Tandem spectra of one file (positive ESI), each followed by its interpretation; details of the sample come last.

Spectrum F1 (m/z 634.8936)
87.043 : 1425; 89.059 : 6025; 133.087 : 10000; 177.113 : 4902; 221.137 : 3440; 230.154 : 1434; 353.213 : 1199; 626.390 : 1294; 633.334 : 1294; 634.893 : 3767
Fragments with one fitting formula: 133.087 C6H13O3+, 89.059 C4H9O2+, 87.043 C4H7O2+. Eluted at 217 s.

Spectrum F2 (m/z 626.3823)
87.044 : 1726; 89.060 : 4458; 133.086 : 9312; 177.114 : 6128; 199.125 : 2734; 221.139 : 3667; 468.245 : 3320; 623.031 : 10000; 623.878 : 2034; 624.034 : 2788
Fragments with one fitting formula: 133.086 C6H13O3+, 89.060 C4H9O2+, 87.044 C4H7O2+. Eluted at 217 s.

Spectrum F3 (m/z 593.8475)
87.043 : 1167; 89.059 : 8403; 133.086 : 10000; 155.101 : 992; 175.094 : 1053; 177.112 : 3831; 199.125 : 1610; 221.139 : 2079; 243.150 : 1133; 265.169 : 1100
Fragments with one fitting formula: 133.086 C6H13O3+, 89.059 C4H9O2+. Eluted at 214 s.

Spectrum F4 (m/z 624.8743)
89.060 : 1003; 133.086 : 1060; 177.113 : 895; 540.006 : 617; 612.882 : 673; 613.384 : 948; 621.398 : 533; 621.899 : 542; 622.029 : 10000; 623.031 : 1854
Fragments with one fitting formula: 133.086 C6H13O3+, 89.060 C4H9O2+. Eluted at 216 s.

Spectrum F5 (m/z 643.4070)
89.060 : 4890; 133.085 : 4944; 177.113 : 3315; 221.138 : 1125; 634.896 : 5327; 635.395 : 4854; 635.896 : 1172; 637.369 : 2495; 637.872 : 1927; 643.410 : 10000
Fragments with one fitting formula: 89.060 C4H9O2+. Eluted at 217 s.

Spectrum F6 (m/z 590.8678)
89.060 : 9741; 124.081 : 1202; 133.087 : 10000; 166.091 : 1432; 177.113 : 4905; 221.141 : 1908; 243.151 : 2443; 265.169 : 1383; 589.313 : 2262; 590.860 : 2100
Fragments with one fitting formula: 133.087 C6H13O3+, 89.060 C4H9O2+. Eluted at 214 s.

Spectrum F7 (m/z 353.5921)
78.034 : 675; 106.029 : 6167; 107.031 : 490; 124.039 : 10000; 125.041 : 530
Fragments with one fitting formula: 124.039 C6H6NO2+, 78.034 C5H4N+. Eluted at 221 s.

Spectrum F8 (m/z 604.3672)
80.055 : 1465; 89.059 : 6211 "C4H9O2+"; 133.087 : 10000 "C6H13O3+"; 155.097 : 1881; 177.113 : 5342 "C8H17O4+"; 221.137 : 2996 "C10H21O5+"; 243.150 : 1853; 265.164 : 1636 "C12H25O6+"; 601.854 : 1606; 602.367 : 2363
Ion formula probably C30H54NO11+. This scan alone may not settle the call. Confidence 0.88. Eluted at 215 s.

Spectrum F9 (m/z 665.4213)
87.044 : 803 "C4H7O2+"; 89.060 : 4133 "C4H9O2+"; 133.086 : 3850 "C6H13O3+"; 177.112 : 3613 "C8H17O4+"; 656.903 : 4575; 657.409 : 3042; 657.912 : 1251; 659.384 : 1785; 659.895 : 797; 665.420 : 10000 "precursor"
Ion formula probably C32H66KO11+. This scan alone may not settle the call. Confidence 0.72. Eluted at 219 s.
Chance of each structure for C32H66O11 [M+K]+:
  CCCCCCCCCCCCOCCOCCOCCOCCOCCOCCOCCOCCOCCOCCO 24%
  none of these 76%

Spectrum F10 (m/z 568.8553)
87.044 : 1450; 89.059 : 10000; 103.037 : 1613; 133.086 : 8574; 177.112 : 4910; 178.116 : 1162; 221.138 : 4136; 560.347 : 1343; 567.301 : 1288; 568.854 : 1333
Fragments with one fitting formula: 133.086 C6H13O3+, 89.059 C4H9O2+, 87.044 C4H7O2+. Eluted at 213 s.

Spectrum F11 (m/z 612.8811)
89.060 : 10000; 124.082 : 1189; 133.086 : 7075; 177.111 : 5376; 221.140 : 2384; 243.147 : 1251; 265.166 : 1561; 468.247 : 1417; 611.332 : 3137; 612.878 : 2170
Fragments with one fitting formula: 133.086 C6H13O3+, 89.060 C4H9O2+. Eluted at 215 s.

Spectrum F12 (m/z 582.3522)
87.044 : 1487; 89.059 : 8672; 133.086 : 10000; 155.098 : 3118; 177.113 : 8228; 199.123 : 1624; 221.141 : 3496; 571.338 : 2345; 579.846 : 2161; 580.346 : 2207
Fragments with one fitting formula: 89.059 C4H9O2+, 87.044 C4H7O2+. Eluted at 213 s.

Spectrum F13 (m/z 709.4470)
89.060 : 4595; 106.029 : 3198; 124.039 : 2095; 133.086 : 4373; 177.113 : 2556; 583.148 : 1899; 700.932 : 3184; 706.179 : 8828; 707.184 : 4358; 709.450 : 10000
Ion formula probably C34H65N2O13+. This ion alone may not settle the call. Eluted at 223 s.

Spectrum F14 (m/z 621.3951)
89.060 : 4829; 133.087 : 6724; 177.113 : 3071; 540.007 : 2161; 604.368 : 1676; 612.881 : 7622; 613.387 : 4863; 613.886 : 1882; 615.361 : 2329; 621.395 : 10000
Ion formula probably C30H57N2O11+. This ion alone may not settle the call. Eluted at 215 s.

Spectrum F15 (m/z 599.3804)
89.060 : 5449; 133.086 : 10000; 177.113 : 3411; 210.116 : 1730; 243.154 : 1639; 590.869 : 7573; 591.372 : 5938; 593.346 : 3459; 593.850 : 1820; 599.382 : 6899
Fragments with one fitting formula: 133.086 C6H13O3+, 89.060 C4H9O2+. Eluted at 214 s.

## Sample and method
Species: Homo sapiens
Mass spectrometer: maXis
Study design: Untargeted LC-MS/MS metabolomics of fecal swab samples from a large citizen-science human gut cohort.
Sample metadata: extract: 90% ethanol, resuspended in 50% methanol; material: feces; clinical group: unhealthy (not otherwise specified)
Title: AmericanGut3K dataset
Keywords: Fecal
